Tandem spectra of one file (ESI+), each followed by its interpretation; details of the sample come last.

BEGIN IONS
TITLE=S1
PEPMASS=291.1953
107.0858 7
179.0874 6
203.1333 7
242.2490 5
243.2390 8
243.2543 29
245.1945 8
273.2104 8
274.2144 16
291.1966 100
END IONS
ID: Ion formula probably C18H27O3+. Possibly formed in the source. RT 1.0 min.

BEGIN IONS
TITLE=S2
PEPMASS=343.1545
105.0333 25 C7H5O+
163.0750 100 C10H11O2+
302.1441 7
326.2819 3
343.1553 16 C20H23O5+ precursor
END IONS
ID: Tentatively Di(propylene glycol) dibenzoate, CC(COCC(C)OC(=O)c1ccccc1)OC(=O)c1ccccc1 (C20H22O5, [M+H]+). Likely class: Benzene and substituted derivatives. Confidence 0.69. RT 1.0 min.
Structure candidates for C20H22O5 [M+H]+, most likely first: Di(propylene glycol) dibenzoate, CC(COCC(C)OC(=O)c1ccccc1)OC(=O)c1ccccc1 (69%); 2-(2-benzoyloxypropoxy)propyl benzoate, CC(COC(=O)c1ccccc1)OCC(C)OC(=O)c1ccccc1 (9%); 3-(3-benzoyloxypropoxy)propyl benzoate, O=C(OCCCOCCCOC(=O)c1ccccc1)c1ccccc1 (8%); 2-(1-benzoyloxypropan-2-yloxy)propyl benzoate, CC(COC(=O)c1ccccc1)OC(C)COC(=O)c1ccccc1 (8%); not listed (6%)

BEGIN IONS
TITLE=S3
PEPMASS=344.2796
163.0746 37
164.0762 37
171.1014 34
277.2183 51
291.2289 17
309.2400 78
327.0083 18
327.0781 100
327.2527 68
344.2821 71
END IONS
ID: Neutral losses: NH3 to 327.2527, H2O + NH3 to 309.2400. RT 1.0 min.

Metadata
Organism: Aedes albopictus
Treatment: long day photoperiod (16h light:8h dark), non-diapause
Method: QTOF positive mode
Time: 11 days post-oviposition
Material: eggs
Data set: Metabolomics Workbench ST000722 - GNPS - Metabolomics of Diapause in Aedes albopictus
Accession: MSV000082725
